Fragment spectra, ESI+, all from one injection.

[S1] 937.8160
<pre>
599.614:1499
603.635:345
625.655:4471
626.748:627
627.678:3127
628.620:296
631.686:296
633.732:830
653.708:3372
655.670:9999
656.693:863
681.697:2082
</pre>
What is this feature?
Likely formula C59H110O6 ([M+Na]+, ion C59H110NaO6+). Likely class: Glycerolipids. A better scan would help confirm this. (p = 0.87). Retention time: 1770 s.
Annotated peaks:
- m/z 655.670 C44H88NaO+

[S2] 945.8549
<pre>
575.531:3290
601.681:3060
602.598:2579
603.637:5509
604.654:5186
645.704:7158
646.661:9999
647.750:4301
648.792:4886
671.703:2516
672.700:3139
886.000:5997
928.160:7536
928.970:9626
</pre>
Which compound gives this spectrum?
Tentative composition C59H113N2O6+. This ion alone may not settle the call. Retention time: 1735 s.

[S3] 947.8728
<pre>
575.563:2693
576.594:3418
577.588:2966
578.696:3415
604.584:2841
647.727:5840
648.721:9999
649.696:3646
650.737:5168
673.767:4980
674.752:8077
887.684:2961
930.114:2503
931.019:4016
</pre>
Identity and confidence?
Tentative composition C59H115N2O6+. A better scan would help confirm this. Retention time: 1775 s.

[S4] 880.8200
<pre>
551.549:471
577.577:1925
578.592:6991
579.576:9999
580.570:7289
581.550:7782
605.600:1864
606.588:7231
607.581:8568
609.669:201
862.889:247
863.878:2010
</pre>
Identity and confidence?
Tentative composition C55H108NO6+. What was isolated is the M+2 isotope of that ion. Retention time: 1735 s.

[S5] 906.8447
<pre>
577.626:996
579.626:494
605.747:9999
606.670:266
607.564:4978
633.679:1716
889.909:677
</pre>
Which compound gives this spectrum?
The ion is C57H112NO6+. Retention time: 1769 s.

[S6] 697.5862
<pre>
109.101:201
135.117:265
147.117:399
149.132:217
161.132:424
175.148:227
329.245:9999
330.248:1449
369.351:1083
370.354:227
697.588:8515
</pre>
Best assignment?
Likely formula C47H78O2 ([M+Na]+, ion C47H78NaO2+). Likely class: Steroids and steroid derivatives. (p = 0.95). Retention time: 1722 s.
Annotated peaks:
- m/z 697.588 C47H78NaO2+ precursor
- m/z 369.351 C27H45+
- m/z 329.245 C20H34NaO2+
- m/z 161.132 C12H17+

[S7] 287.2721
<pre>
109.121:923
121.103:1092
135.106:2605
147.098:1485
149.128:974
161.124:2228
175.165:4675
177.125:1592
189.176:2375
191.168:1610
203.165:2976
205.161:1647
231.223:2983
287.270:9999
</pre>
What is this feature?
Unknown. Retention time: 1765 s.

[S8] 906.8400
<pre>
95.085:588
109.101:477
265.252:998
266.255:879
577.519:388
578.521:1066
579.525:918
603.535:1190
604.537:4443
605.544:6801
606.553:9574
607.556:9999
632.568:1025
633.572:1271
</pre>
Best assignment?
Tentative composition C57H110NO6+. What was isolated is the M+2 isotope of that ion. Retention time: 1725 s.

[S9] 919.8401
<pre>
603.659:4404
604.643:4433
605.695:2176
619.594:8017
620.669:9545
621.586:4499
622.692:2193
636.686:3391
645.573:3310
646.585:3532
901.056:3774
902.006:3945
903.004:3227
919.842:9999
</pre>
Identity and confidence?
Tentative composition C57H111N2O6+. This ion alone may not settle the call. Retention time: 1728 s.

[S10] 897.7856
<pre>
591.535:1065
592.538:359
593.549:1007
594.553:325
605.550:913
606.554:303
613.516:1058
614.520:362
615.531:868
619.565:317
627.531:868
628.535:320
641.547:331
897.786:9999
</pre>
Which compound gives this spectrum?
Likely formula C56H106O6 ([M+Na]+, ion C56H106NaO6+). Likely class: Glycerolipids. (p = 0.82). Retention time: 1751 s.
Annotated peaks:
- m/z 897.786 C56H106NaO6+ precursor
- m/z 641.547 C40H74NaO4+
- m/z 627.531 C39H72NaO4+
- m/z 619.565 C40H75O4+
- m/z 613.516 C38H70NaO4+
- m/z 605.550 C39H73O4+
- m/z 593.549 C38H73O4+
- m/z 591.535 C38H71O4+

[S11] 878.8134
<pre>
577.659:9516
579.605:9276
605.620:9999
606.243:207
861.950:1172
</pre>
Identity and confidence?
Likely formula C55H104O6 ([M+NH4]+, ion C55H108NO6+). Likely class: Glycerolipids. A better scan would help confirm this. (p = 0.92). Retention time: 1732 s.
Annotated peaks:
- m/z 605.620 C41H81O2+
- m/z 579.605 C39H79O2+

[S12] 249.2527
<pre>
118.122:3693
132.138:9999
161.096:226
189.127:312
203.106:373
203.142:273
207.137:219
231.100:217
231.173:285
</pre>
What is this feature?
By mass alone: 132.138 C7H18NO+, 118.122 C6H16NO+. Retention time: 1795 s.

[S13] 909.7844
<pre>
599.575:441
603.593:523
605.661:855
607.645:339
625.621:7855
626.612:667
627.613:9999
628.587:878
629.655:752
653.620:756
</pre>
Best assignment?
The ion is C57H106NaO6+. A better scan would help confirm this. Retention time: 1733 s.

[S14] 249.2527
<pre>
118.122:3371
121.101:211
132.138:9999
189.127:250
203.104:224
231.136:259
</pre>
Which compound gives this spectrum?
By mass alone: 132.138 C7H18NO+, 118.122 C6H16NO+. Retention time: 1748 s.

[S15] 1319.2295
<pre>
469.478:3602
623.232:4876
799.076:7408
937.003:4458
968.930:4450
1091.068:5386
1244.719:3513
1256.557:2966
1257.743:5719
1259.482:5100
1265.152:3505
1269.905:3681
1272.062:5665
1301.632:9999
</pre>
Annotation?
Tentative composition C90H160NO4+. This ion alone may not settle the call. Retention time: 1762 s.

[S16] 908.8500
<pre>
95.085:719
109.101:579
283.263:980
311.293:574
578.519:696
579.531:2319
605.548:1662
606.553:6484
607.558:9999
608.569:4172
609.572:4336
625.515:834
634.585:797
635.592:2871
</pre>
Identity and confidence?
The ion is C57H112NO6+. What was isolated is the M+2 isotope of that ion. Retention time: 1782 s.

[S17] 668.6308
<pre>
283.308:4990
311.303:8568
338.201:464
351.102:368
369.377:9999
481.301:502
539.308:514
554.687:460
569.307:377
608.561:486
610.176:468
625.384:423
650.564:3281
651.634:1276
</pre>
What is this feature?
Tentative composition C45H82NO2+. A better scan would help confirm this. Some main peaks are unassigned, so the spectrum may be mixed. Retention time: 1767 s.

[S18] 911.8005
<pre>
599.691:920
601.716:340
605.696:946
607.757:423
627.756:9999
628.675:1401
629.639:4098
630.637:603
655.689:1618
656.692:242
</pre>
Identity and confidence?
The ion is C57H108NaO6+. A better scan would help confirm this. Retention time: 1769 s.

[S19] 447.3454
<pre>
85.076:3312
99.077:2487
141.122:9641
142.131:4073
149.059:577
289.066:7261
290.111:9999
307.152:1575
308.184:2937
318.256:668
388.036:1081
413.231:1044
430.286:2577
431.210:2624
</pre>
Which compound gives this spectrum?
Tentative composition C28H47O4+. A better scan would help confirm this. Some main peaks are unassigned, so the spectrum may be mixed. Retention time: 1810 s.

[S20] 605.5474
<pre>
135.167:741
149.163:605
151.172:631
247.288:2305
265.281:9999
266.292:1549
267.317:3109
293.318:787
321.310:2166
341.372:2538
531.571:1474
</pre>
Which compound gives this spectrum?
The ion is C39H73O4+. A better scan would help confirm this. Retention time: 1726 s.

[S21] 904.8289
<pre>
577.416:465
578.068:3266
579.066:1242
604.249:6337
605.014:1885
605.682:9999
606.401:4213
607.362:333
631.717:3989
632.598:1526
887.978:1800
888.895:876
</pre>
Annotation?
Tentative composition C57H110NO6+. Some main peaks are unassigned, so the spectrum may be mixed. Retention time: 1722 s.

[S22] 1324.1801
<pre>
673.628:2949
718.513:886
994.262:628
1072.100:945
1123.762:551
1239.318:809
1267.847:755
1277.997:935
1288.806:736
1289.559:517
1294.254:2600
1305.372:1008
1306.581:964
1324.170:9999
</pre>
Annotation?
Tentative composition C90H156NaO4+. This ion alone may not settle the call. Retention time: 1762 s.

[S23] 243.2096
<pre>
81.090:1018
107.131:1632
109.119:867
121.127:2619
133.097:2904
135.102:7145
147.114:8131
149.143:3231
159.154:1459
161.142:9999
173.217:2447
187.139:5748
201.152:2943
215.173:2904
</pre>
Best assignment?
Unassigned. Retention time: 1760 s.

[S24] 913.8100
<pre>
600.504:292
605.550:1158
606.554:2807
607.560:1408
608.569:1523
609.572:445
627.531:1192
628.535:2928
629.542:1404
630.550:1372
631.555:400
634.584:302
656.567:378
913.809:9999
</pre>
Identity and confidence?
Tentative composition C57H108NaO6+. What was isolated is the M+2 isotope of that ion. Retention time: 1772 s.

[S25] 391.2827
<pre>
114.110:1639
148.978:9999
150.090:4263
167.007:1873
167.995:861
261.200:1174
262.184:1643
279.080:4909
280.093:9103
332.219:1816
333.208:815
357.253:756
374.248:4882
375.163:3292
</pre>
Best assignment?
The ion is C24H39O4+. A better scan would help confirm this. Some main peaks are unassigned, so the spectrum may be mixed. Retention time: 1802 s.

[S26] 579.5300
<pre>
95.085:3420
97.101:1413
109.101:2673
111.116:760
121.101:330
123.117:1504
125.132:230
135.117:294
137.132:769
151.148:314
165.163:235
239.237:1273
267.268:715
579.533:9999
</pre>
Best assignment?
Tentative composition C37H71O4+. Retention time: 1738 s.
Annotated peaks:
- m/z 579.533 C37H71O4+ precursor
- m/z 267.268 C18H35O+
- m/z 239.237 C16H31O+
- m/z 165.163 C12H21+
- m/z 151.148 C11H19+
- m/z 137.132 C10H17+
- m/z 135.117 C10H15+
- m/z 125.132 C9H17+
- m/z 123.117 C9H15+
- m/z 121.101 C9H13+
- m/z 111.116 C8H15+
- m/z 109.101 C8H13+
- m/z 97.101 C7H13+
- m/z 95.085 C7H11+

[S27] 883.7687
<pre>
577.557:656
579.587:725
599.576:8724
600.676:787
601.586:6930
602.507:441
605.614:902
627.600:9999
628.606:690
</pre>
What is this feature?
The ion is C55H104NaO6+. Likely class: Glycerolipids. A better scan would help confirm this. (p = 0.97). Retention time: 1728 s.
Annotated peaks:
- m/z 601.586 C39H78NaO2+
- m/z 599.576 C41H75O2+
- m/z 579.587 C42H75+

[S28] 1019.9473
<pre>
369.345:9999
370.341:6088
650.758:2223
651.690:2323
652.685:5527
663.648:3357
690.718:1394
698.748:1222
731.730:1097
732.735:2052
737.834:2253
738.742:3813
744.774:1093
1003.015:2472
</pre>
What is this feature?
Tentative composition C72H123O2+. A better scan would help confirm this. Some main peaks are unassigned, so the spectrum may be mixed. Retention time: 1769 s.

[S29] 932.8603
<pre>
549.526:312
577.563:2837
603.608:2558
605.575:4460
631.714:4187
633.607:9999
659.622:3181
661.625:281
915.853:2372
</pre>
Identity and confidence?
The ion is C59H114NO6+. A better scan would help confirm this. Retention time: 1767 s.

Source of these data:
MS platform: LTQ Velos ETD
Sample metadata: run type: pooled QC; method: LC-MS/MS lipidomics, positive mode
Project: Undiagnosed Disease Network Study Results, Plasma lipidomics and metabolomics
